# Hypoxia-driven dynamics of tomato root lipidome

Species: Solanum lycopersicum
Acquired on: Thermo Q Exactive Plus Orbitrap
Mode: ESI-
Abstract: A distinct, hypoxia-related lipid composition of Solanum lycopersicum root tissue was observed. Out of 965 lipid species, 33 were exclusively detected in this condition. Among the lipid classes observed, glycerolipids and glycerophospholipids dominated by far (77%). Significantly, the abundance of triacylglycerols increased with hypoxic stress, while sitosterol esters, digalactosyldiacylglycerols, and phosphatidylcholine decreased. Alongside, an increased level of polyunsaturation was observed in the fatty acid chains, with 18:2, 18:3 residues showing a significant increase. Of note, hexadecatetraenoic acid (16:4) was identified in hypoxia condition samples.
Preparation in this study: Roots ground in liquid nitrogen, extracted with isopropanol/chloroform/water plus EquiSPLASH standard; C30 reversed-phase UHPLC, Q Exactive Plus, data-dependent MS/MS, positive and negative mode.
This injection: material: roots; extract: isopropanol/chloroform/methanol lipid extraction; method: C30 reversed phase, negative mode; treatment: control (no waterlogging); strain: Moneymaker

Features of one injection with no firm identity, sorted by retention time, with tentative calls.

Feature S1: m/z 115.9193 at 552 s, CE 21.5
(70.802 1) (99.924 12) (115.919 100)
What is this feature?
Reads as inorganic or metal-containing ion. This scan alone may not settle the call.

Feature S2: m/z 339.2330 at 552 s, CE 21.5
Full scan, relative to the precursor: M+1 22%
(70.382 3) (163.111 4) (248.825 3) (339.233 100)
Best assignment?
[M-H]- of C23H32O2, probably 2,2`-Methylenebis(6-tert-butyl-p-cresol), Cc1cc(Cc2cc(C)cc(C(C)(C)C)c2O)c(O)c(C(C)(C)C)c1.

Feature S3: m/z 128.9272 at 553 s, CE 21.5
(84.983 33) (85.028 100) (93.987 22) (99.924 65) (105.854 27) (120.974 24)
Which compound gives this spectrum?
Reads as inorganic or metal-containing ion. This scan alone may not settle the call. The spectrum may be mixed.

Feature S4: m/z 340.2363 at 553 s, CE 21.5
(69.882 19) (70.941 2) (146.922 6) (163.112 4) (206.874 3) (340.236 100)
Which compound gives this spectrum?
The ion is C23H31O2-. What was isolated is the M+1 isotope of that ion.

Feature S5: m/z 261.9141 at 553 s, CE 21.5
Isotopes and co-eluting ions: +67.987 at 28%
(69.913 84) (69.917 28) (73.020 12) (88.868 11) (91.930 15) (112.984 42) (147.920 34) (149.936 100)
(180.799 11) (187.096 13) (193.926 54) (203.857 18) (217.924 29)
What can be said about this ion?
Reads as inorganic or metal-containing ion.

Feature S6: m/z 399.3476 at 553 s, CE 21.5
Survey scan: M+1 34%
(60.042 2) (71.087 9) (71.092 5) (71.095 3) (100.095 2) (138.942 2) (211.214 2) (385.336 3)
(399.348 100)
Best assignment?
Best ion formula, uncertain: C24H47O4-.

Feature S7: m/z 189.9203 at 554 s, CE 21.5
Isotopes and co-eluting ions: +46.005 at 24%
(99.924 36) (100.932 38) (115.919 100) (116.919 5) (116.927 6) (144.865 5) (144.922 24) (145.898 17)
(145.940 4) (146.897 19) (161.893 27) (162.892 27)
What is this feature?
Reads as inorganic or metal-containing ion.

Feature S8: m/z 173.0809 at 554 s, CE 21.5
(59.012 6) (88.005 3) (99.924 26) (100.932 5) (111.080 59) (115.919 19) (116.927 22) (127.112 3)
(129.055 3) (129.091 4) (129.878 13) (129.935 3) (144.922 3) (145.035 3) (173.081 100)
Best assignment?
Reads as inorganic or metal-containing ion. This scan alone may not settle the call.

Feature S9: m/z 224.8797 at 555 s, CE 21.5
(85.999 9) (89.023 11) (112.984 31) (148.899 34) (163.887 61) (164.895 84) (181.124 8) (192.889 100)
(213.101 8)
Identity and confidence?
Reads as inorganic or metal-containing ion.

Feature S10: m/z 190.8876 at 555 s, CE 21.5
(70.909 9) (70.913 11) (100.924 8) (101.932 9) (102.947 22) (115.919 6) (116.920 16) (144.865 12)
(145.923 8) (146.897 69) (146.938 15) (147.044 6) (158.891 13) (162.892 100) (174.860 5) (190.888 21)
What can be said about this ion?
Reads as inorganic or metal-containing ion. The spectrum may be mixed.

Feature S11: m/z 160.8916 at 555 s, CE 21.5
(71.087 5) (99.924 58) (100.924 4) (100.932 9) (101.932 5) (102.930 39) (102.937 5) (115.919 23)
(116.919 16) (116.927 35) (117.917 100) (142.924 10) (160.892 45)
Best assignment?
Reads as inorganic or metal-containing ion. The spectrum may be mixed.

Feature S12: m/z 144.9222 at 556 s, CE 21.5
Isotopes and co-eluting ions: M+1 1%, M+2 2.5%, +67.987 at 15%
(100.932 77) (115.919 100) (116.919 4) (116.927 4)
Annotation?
Reads as inorganic or metal-containing ion.

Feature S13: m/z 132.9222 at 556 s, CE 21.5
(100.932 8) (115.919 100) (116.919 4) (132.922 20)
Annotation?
Reads as inorganic or metal-containing ion. This scan alone may not settle the call.

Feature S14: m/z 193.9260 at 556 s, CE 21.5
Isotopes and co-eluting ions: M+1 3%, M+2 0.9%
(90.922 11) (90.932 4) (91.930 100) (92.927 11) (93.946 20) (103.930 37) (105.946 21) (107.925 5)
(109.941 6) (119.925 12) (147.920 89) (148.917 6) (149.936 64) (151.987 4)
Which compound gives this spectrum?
Reads as inorganic or metal-containing ion.

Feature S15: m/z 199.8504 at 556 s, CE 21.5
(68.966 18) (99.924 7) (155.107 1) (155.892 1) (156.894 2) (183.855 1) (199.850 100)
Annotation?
Reads as inorganic or metal-containing ion.

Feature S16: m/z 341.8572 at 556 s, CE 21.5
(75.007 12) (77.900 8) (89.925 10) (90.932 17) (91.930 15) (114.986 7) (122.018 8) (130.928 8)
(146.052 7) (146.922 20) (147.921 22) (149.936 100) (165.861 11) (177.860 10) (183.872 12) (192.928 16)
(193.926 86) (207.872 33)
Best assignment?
Reads as inorganic or metal-containing ion.
